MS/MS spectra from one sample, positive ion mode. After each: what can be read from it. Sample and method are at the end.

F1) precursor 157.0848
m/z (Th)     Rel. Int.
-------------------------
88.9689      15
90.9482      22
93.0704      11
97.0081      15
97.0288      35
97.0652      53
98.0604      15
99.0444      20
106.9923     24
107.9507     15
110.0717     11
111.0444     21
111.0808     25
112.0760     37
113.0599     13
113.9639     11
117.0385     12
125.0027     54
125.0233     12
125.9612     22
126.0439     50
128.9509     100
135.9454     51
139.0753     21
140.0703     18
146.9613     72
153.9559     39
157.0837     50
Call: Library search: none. No formula scored well. Neutral losses: H2O to 139.0753, CH5N to 126.0439. Low-mass fragments fit 113.0599 C6H9O2+, 112.0760 C6H10NO+, 111.0808 C7H11O+, 111.0444 C6H7O2+, 99.0444 C5H7O2+, 98.0604 C5H8NO+, 97.0652 C6H9O+, 97.0288 C5H5O2+, 93.0704 C7H9+. tR 0.6 min.

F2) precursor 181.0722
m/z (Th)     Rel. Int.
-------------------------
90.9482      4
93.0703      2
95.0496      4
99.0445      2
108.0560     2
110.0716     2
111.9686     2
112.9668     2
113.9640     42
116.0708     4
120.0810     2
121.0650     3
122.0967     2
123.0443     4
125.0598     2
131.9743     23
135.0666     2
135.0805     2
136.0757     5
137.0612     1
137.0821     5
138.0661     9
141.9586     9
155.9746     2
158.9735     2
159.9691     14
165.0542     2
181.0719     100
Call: Best ion formula, uncertain: C7H9N4O2+. tR 0.6 min.

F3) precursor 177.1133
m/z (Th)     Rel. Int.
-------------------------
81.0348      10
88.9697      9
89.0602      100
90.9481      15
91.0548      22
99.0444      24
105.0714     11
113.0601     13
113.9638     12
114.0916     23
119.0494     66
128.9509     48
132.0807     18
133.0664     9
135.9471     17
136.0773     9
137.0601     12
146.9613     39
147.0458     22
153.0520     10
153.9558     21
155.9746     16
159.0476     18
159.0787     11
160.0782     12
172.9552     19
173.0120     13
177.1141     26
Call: The ion at 89.0602 would be the monomer if this is a proton-bound dimer. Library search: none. No formula scored well. Low-mass fragments fit 132.0807 C9H10N+, 114.0916 C6H12NO+, 89.0602 C4H9O2+. tR 0.5 min.

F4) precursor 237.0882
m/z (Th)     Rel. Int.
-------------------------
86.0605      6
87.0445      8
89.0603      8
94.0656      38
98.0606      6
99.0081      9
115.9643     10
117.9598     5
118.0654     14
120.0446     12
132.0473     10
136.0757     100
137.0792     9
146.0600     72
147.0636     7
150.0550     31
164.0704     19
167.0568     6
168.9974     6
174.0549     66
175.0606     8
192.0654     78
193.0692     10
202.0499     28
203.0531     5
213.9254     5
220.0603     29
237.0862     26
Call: Reads as calcium adduct ion (CaC7H19NO5+). tR 0.5 min.

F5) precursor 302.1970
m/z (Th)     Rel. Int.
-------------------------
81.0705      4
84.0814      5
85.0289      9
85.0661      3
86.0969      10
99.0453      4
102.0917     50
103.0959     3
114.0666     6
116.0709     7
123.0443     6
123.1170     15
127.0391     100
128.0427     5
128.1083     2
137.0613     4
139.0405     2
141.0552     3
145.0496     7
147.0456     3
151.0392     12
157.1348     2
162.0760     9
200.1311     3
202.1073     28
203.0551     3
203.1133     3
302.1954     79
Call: Tentatively CC1(C)CC(OC(=O)CCC(=O)O)CC(C)(C)N1CCO (C15H27NO5, [M+H]+). This scan alone may not settle the call. tR 0.6 min.
Structure candidates for C15H27NO5 [M+H]+, most likely first: CC1(C)CC(OC(=O)CCC(=O)O)CC(C)(C)N1CCO 63% | not listed 37%
Annotated peaks: 81.0705 = C6H9+ | 84.0814 = C5H10N+ | 85.0289 = C4H5O2+ | 86.0969 = C5H12N+ | 102.0917 = C5H12NO+ | 116.0709 = C5H10NO2+ | 123.0443 = C7H7O2+ | 123.1170 = C9H15+ | 127.0391 = C6H7O3+ | 145.0496 = C6H9O4+ | 151.0392 = C8H7O3+ | 162.0760 = C6H12NO4+ | 202.1073 = C9H16NO4+ | 302.1954 = C15H28NO5+ precursor

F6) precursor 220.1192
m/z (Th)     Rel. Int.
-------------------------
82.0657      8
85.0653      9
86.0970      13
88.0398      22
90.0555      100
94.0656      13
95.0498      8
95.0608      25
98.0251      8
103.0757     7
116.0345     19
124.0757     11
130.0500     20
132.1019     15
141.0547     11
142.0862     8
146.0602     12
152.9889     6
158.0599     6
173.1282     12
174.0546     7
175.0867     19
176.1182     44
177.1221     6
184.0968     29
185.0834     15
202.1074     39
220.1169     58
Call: Tentatively pantothenic acid, CC(C)(CO)C(O)C(=O)NCCC(=O)O (C9H17NO5, [M+H]+). tR 0.6 min.
Structure candidates for C9H17NO5 [M+H]+, most likely first: pantothenic acid, CC(C)(CO)C(O)C(=O)NCCC(=O)O 52% | 3-[(3,5-dihydroxy-3-methylpentanoyl)amino]propanoic acid, CC(O)(CCO)CC(=O)NCCC(=O)O 9% | 3-[(2,4-dihydroxy-4-methylpentanoyl)amino]propanoic acid, CC(C)(O)CC(O)C(=O)NCCC(=O)O 6% | not listed 33%
Annotated peaks: 82.0657 = C5H8N+ | 85.0653 = C5H9O+ | 86.0970 = C5H12N+ | 88.0398 = C3H6NO2+ | 90.0555 = C3H8NO2+ | 94.0656 = C6H8N+ | 95.0498 = C6H7O+ | 103.0757 = C5H11O2+ | 116.0345 = C4H6NO3+ | 124.0757 = C7H10NO+ loss of C2H8O4 | 130.0500 = C5H8NO3+ loss of C4H10O2 | 132.1019 = C6H14NO2+ loss of C3H4O3 | 141.0547 = C7H9O3+ loss of C2H9NO2 | 142.0862 = C7H12NO2+ loss of C2H6O3 | 184.0968 = C9H14NO3+ loss of 2 H2O | 202.1074 = C9H16NO4+ loss of H2O | 220.1169 = C9H18NO5+ precursor

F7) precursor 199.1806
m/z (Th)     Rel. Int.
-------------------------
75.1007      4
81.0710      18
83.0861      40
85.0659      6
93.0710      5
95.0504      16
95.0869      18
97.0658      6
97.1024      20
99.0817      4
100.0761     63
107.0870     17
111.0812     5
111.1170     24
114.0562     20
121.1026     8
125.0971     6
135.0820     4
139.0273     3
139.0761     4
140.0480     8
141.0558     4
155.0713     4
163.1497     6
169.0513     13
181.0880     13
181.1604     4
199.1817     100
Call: Best ion formula, uncertain: C11H23N2O+. The call may need more than this one scan. tR 0.4 min.

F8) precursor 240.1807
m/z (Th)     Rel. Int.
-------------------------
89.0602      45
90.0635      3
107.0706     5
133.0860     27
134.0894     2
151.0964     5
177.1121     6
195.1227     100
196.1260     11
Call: Likely 3,6,9,12-Tetraoxatetradecan-1-ol, CCOCCOCCOCCOCCO (C10H22O5, [M+NH4]+). Likely class: Organooxygen compounds. tR 0.6 min.
Structure candidates for C10H22O5 [M+NH4]+, most likely first: 3,6,9,12-Tetraoxatetradecan-1-ol, CCOCCOCCOCCOCCO 73% | not listed 27%
Annotated peaks: 89.0602 = C4H9O2+ | 107.0706 = C4H11O3+ (*OCCOCCO) | 151.0964 = C6H15O4+ (*OCCOCCOCCO) | 195.1227 = C8H19O5+ loss of C2H7N

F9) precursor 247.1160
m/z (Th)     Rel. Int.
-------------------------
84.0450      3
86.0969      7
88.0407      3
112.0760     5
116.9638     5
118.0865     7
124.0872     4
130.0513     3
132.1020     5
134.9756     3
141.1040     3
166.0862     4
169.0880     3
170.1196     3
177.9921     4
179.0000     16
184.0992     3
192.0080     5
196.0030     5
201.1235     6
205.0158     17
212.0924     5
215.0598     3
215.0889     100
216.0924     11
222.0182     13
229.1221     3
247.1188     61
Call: Reads as calcium adduct ion (CaC9H23N2OS+). tR 0.6 min.

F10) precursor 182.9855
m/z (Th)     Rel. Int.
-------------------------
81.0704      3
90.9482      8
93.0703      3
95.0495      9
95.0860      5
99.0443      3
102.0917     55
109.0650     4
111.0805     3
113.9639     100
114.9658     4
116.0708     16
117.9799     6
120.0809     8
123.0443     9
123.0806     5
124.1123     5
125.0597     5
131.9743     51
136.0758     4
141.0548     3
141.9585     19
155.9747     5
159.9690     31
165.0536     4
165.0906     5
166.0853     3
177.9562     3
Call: Reads as iron adduct ion (FeC5H7N2O2+). tR 0.6 min.

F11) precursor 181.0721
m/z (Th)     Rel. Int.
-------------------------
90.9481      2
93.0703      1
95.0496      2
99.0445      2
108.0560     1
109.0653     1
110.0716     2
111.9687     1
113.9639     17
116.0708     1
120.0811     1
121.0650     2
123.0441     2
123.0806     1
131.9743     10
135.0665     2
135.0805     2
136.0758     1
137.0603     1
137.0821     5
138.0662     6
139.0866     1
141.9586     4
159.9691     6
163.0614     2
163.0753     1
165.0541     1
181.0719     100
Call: Best ion formula, uncertain: C7H9N4O2+. tR 0.7 min.

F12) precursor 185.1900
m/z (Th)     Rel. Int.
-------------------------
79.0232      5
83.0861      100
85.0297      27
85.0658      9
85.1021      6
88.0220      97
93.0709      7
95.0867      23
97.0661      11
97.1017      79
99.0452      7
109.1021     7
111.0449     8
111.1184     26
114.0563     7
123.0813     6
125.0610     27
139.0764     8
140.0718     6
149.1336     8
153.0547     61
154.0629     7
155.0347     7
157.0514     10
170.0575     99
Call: Ion C12H25O+, likely [M+H]+ of C12H24O; structure open. Some main peaks are unassigned, so the spectrum may be mixed. tR 0.5 min.

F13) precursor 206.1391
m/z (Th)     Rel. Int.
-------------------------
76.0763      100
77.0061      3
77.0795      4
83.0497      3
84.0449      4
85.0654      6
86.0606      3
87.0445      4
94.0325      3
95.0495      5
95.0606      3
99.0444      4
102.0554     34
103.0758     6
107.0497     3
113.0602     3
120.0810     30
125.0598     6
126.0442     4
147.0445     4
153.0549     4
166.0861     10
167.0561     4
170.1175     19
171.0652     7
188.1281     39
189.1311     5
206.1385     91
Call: Likely Dexpanthenol, CC(C)(CO)C(O)C(=O)NCCCO (C9H19NO4, [M+H]+). Likely class: Fatty Acyls. tR 0.6 min.
Structure candidates for C9H19NO4 [M+H]+, most likely first: Dexpanthenol, CC(C)(CO)C(O)C(=O)NCCCO 80% | not listed 20%
Annotated peaks: 76.0763 = C3H10NO+ | 85.0654 = C5H9O+ | 87.0445 = C4H7O2+ | 95.0495 = C6H7O+ | 102.0554 = C4H8NO2+ (*C(=O)NCCCO) | 103.0758 = C5H11O2+ (*C(O)C(C)(C)CO) | 120.0810 = C8H10N+ loss of CH10O4 | 125.0598 = C7H9O2+ loss of C2H11NO2 | 170.1175 = C9H16NO2+ loss of 2 H2O | 188.1281 = C9H18NO3+ loss of H2O | 206.1385 = C9H20NO4+ precursor

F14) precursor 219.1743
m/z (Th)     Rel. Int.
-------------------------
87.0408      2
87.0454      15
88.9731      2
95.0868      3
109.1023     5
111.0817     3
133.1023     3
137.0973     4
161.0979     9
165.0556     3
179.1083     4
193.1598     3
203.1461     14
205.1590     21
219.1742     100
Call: Best ion formula, uncertain: C15H23O+. tR 0.4 min.

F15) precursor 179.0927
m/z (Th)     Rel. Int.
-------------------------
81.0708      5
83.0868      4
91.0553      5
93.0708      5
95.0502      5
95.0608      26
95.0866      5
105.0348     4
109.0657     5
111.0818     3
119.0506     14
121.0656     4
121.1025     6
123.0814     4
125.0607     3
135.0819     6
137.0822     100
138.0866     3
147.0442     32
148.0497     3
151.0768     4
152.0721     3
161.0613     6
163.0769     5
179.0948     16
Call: Best ion formula, uncertain: C8H11N4O+. This scan alone may not settle the call. tR 0.4 min.
Annotated peaks: 81.0708 = C6H9+ loss of C2H2N4O | 95.0608 = C5H7N2+ loss of C3H4N2O | 137.0822 = C6H9N4+ loss of C2H2O | 179.0948 = C8H11N4O+ precursor

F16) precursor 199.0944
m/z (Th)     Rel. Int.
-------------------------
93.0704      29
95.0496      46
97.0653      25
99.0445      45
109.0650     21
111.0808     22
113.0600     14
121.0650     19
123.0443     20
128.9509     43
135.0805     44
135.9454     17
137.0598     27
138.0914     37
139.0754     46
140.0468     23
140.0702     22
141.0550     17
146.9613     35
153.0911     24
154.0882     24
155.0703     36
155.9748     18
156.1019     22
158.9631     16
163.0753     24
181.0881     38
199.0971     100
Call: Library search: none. No formula scored well. Low-mass fragments fit 141.0550 C7H9O3+, 123.0443 C7H7O2+. tR 0.6 min.

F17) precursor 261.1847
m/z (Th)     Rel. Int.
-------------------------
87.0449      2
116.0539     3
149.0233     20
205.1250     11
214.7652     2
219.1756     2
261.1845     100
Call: Best ion formula, uncertain: C17H25O2+. The call may need more than this one scan. tR 0.5 min.

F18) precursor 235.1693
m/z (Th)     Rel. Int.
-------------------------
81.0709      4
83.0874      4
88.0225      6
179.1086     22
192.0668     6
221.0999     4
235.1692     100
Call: The ion is C15H23O2+. This scan alone may not settle the call. tR 0.5 min.

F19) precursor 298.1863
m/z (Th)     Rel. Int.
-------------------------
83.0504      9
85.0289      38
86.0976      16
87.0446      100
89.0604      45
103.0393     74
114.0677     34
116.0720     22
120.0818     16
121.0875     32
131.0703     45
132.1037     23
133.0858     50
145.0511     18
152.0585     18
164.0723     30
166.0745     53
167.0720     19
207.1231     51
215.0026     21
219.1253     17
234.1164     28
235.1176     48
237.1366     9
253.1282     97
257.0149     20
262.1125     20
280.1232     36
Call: Best ion formula, uncertain: C12H28NO7+. tR 0.7 min.
Annotated peaks: 85.0289 = C4H5O2+ | 87.0446 = C4H7O2+ | 89.0604 = C4H9O2+ | 103.0393 = C4H7O3+ | 131.0703 = C6H11O3+ | 207.1231 = C9H19O5+ loss of C3H9NO2 | 235.1176 = C10H19O6+ loss of C2H9NO | 253.1282 = C10H21O7+ loss of C2H7N

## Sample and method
Sample origin: Homo sapiens
Instrument: Q Exactive
Preparation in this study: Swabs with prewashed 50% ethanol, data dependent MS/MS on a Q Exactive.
Material: skin or object surface swab
Extract: 50% ethanol swab
Project: MS Group 4 Person 4.1 through 4.4
Accession: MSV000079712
